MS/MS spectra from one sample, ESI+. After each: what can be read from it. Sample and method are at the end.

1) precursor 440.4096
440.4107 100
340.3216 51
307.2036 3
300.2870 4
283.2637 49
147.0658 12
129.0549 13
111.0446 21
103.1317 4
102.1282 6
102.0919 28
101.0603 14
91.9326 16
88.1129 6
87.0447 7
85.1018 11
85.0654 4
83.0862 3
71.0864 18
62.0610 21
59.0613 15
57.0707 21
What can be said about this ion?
Best ion formula, uncertain: C27H54NO3+. Estimated probability 0.53. Observed at 397 s.
Peak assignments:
- 440.4107 C27H54NO3+ (precursor)
- 340.3216 C21H42NO2+
- 283.2637 C18H35O2+
- 129.0549 C6H9O3+
- 111.0446 C6H7O2+
- 102.1282 C6H16N+
- 102.0919 C5H12NO+
- 101.0603 C5H9O2+
- 88.1129 C5H14N+
- 87.0447 C4H7O2+
- 85.1018 C6H13+
- 85.0654 C5H9O+
- 83.0862 C6H11+
- 71.0864 C5H11+
- 62.0610 C2H8NO+
- 57.0707 C4H9+

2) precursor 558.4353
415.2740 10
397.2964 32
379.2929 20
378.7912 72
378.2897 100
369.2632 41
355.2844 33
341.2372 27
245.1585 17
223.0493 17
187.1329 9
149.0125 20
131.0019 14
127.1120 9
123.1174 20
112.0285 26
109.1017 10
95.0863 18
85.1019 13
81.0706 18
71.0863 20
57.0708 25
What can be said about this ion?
Composition C31H60NO7+; not identified further. This scan alone may not settle the call. Estimated probability 0.95. Observed at 402 s.
Peak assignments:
- 415.2740 C22H39O7+
- 397.2964 C23H41O5+
- 378.2897 C19H40NO6+
- 369.2632 C21H37O5+
- 355.2844 C21H39O4+
- 187.1329 C10H19O3+
- 127.1120 C8H15O+
- 123.1174 C9H15+
- 109.1017 C8H13+
- 95.0863 C7H11+
- 85.1019 C6H13+
- 81.0706 C6H9+
- 71.0863 C5H11+
- 57.0708 C4H9+

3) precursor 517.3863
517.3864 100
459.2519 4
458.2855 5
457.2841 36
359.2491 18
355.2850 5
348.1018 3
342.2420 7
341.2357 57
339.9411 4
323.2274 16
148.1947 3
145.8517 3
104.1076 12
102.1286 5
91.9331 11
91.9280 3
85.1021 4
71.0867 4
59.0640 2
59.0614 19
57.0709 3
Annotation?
Fragments with one fitting formula: 104.1076 C5H14NO+, 102.1286 C6H16N+, 85.1021 C6H13+, 71.0867 C5H11+, 59.0614 C2H7N2+, 57.0709 C4H9+. Observed at 400 s.

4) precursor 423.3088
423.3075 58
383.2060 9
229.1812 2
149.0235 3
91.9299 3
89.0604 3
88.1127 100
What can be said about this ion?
Best ion formula, uncertain: C23H44NaO5+. This ion alone may not settle the call. Much of the strong signal is not assigned to this ion. Observed at 389 s.

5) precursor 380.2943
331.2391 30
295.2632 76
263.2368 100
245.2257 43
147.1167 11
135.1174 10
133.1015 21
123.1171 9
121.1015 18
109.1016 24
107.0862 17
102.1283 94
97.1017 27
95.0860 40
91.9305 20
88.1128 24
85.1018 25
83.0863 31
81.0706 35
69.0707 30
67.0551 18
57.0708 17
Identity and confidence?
Fragments with one fitting formula: 135.1174 C10H15+, 133.1015 C10H13+, 123.1171 C9H15+, 121.1015 C9H13+, 109.1016 C8H13+, 107.0862 C8H11+, 102.1283 C6H16N+, 97.1017 C7H13+, 95.0860 C7H11+, 88.1128 C5H14N+, 85.1018 C6H13+, 83.0863 C6H11+, 81.0706 C6H9+, 69.0707 C5H9+, 67.0551 C5H7+, 57.0708 C4H9+. Formula candidates: C19H43NO4P+ (96% of fragment height). Observed at 390 s.

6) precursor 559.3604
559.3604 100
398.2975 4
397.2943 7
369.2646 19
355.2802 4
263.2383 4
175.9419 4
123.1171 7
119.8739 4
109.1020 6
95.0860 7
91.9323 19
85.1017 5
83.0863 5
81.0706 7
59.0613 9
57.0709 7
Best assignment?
Fragments with one fitting formula: 123.1171 C9H15+, 109.1020 C8H13+, 95.0860 C7H11+, 85.1017 C6H13+, 83.0863 C6H11+, 81.0706 C6H9+, 59.0613 C2H7N2+, 57.0709 C4H9+. Observed at 397 s.

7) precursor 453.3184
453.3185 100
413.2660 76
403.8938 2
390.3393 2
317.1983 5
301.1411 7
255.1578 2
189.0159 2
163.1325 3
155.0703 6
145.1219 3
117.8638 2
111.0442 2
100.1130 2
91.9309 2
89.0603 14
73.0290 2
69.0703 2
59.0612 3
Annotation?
Best ion formula, uncertain: C24H46NaO6+. This scan alone may not settle the call. Observed at 401 s.

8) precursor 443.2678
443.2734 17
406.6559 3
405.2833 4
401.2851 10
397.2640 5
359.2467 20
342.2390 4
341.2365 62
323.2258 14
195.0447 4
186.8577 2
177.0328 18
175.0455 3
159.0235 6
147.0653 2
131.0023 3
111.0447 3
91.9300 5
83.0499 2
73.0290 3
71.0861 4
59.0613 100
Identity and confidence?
Fragments with one fitting formula: 59.0613 C2H7N2+. Formula candidates: C21H39N4O4S+ (82% of fragment height); C24H35N4O4+ (77% of fragment height). Observed at 403 s.

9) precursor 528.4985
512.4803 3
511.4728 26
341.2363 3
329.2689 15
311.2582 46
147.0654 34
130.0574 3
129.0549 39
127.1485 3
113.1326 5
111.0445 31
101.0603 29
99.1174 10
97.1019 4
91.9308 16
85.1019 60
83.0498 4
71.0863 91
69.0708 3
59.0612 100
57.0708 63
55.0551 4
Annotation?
Likely formula C32H62O4 ([M+NH4]+, ion C32H66NO4+). Estimated probability 0.89. Observed at 406 s.
Chance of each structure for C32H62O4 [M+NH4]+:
- bis(11-methyldodecyl) hexanedioate, CC(C)CCCCCCCCCCOC(=O)CCCCC(=O)OCCCCCCCCCCC(C)C (0.16)
- ditridecyl hexanedioate, CCCCCCCCCCCCCOC(=O)CCCCC(=O)OCCCCCCCCCCCCC (0.12)
- something else (0.72)
Peak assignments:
- 511.4728 C32H63O4+ (loss of NH3)
- 329.2689 C19H37O4+
- 147.0654 C6H11O4+
- 129.0549 C6H9O3+
- 113.1326 C8H17+
- 111.0445 C6H7O2+
- 101.0603 C5H9O2+
- 99.1174 C7H15+
- 85.1019 C6H13+
- 83.0498 C5H7O+
- 71.0863 C5H11+
- 57.0708 C4H9+

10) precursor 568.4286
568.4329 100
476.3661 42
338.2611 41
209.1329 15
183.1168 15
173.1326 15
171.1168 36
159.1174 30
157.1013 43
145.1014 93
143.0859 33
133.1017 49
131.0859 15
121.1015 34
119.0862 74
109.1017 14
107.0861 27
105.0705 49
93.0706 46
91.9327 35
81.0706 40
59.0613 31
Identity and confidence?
Fragments with one fitting formula: 159.1174 C12H15+, 143.0859 C11H11+, 133.1017 C10H13+, 131.0859 C10H11+, 121.1015 C9H13+, 119.0862 C9H11+, 109.1017 C8H13+, 107.0861 C8H11+, 105.0705 C8H9+, 93.0706 C7H9+, 81.0706 C6H9+, 59.0613 C2H7N2+. Observed at 388 s.

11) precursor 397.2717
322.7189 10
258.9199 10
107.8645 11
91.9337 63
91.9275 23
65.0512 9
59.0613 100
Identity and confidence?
Composition C21H42KO4+; not identified further. This ion alone may not settle the call. Much of the strong signal is not assigned to this ion. Observed at 406 s.

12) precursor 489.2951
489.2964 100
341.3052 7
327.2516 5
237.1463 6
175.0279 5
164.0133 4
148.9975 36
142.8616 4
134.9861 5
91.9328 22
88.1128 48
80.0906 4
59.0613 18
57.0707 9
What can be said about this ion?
Likely formula C23H47O7P ([M+Na]+, ion C23H47NaO7P+). Observed at 397 s.

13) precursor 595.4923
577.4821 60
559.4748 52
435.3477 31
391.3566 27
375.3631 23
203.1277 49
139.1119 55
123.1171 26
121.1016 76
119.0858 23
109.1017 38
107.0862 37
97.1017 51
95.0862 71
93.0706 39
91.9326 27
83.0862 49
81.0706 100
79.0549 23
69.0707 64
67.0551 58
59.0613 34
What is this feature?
Best ion formula, uncertain: C36H67O6+. This scan alone may not settle the call. Estimated probability 0.86. Observed at 404 s.
Peak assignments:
- 577.4821 C36H65O5+ (loss of H2O)
- 559.4748 C36H63O4+ (loss of 2 H2O)
- 435.3477 C27H47O4+
- 391.3566 C26H47O2+
- 375.3631 C26H47O+
- 203.1277 C10H19O4+
- 139.1119 C9H15O+
- 123.1171 C9H15+
- 121.1016 C9H13+
- 119.0858 C9H11+
- 109.1017 C8H13+
- 107.0862 C8H11+
- 97.1017 C7H13+
- 95.0862 C7H11+
- 93.0706 C7H9+
- 83.0862 C6H11+
- 81.0706 C6H9+
- 79.0549 C6H7+
- 69.0707 C5H9+
- 67.0551 C5H7+

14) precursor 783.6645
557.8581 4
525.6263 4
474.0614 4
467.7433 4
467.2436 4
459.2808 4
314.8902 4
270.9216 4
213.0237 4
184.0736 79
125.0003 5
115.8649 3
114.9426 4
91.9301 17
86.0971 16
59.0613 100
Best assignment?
Fragments with one fitting formula: 86.0971 C5H12N+, 59.0613 C2H7N2+. Observed at 391 s.

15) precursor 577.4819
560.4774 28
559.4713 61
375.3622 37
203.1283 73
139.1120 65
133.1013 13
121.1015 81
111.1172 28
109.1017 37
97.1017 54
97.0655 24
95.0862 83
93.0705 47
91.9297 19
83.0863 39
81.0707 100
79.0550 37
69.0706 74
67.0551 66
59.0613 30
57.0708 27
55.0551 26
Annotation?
Tentatively the lipid FA 36:3;O4 (C36H66O6, [M+H-H2O]+). Estimated probability 0.65. Observed at 405 s.
Peak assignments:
- 559.4713 C36H63O4+ (loss of H2O)
- 375.3622 C26H47O+
- 203.1283 C10H19O4+
- 139.1120 C9H15O+
- 133.1013 C10H13+
- 121.1015 C9H13+
- 111.1172 C8H15+
- 109.1017 C8H13+
- 97.1017 C7H13+
- 97.0655 C6H9O+
- 95.0862 C7H11+
- 93.0705 C7H9+
- 83.0863 C6H11+
- 81.0707 C6H9+
- 79.0550 C6H7+
- 69.0706 C5H9+
- 67.0551 C5H7+
- 57.0708 C4H9+
- 55.0551 C4H7+

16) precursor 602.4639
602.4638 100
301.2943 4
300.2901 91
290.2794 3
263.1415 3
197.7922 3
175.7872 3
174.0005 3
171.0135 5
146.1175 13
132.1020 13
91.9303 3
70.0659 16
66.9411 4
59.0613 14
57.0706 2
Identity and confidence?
Fragments with one fitting formula: 70.0659 C4H8N+, 59.0613 C2H7N2+. Observed at 395 s.

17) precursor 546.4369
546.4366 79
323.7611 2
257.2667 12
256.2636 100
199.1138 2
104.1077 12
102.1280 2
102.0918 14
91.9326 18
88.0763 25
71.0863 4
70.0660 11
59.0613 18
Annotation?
Composition C30H60NO7+; not identified further. Class: Fatty Acyls. This scan alone may not settle the call. Estimated probability 0.95. Observed at 395 s.
Peak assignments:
- 546.4366 C30H60NO7+ (precursor)
- 256.2636 C16H34NO+

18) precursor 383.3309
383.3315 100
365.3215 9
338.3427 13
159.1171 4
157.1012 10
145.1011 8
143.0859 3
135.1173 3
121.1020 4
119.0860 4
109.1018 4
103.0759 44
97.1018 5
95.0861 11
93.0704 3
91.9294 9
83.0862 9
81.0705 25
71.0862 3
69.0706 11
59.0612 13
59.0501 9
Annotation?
Composition C27H43O+; not identified further. This scan alone may not settle the call. Estimated probability 0.96. Observed at 399 s.
Chance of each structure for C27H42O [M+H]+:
- CC(C)CCCC(C)C1CCC2C3=CC=C4CC(O)C=CC4(C)C3CCC21C (0.14)
- something else (0.86)
Peak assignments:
- 383.3315 C27H43O+ (precursor)
- 365.3215 C27H41+ (loss of H2O)
- 159.1171 C12H15+
- 157.1012 C12H13+
- 145.1011 C11H13+
- 143.0859 C11H11+
- 135.1173 C10H15+
- 121.1020 C9H13+
- 119.0860 C9H11+
- 109.1018 C8H13+
- 97.1018 C7H13+
- 95.0861 C7H11+
- 93.0704 C7H9+
- 83.0862 C6H11+
- 81.0705 C6H9+
- 71.0862 C5H11+
- 69.0706 C5H9+
- 59.0501 C3H7O+

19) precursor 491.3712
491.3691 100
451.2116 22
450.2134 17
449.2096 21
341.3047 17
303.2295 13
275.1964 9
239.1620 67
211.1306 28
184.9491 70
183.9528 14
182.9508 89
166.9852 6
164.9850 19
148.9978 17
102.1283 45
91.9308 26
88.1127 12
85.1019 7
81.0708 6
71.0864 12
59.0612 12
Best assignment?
Fragments with one fitting formula: 102.1283 C6H16N+, 88.1127 C5H14N+, 85.1019 C6H13+, 81.0708 C6H9+, 71.0864 C5H11+, 59.0612 C2H7N2+. Observed at 405 s.

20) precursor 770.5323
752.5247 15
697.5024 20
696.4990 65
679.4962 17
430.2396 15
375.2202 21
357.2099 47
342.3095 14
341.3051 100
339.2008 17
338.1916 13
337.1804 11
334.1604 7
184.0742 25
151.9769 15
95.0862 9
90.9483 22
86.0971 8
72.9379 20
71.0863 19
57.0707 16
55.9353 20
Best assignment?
Mass differences fit H2O to 752.5247. Fragments with one fitting formula: 95.0862 C7H11+, 86.0971 C5H12N+, 71.0863 C5H11+, 57.0707 C4H9+. Observed at 405 s.

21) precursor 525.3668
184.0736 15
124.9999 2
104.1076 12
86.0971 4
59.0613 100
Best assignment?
Fragments with one fitting formula: 104.1076 C5H14NO+, 59.0613 C2H7N2+. Formula candidates: C32H49N2O4+ (92% of fragment height). Observed at 399 s.

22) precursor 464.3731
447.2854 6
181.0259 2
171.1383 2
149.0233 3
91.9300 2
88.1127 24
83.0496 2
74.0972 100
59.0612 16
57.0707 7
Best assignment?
Best ion formula, uncertain: C28H50NO4+. This scan alone may not settle the call. Estimated probability 0.79. Observed at 396 s.
Peak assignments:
- 88.1127 C5H14N+
- 74.0972 C4H12N+
- 57.0707 C4H9+

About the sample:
Organism: Homo sapiens
Mass spectrometer: Q-Exactive
Preparation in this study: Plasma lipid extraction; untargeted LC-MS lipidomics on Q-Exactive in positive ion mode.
Material: plasma
Method: positive mode LC-MS, Q-Exactive
Clinical group: early-stage lung cancer
Data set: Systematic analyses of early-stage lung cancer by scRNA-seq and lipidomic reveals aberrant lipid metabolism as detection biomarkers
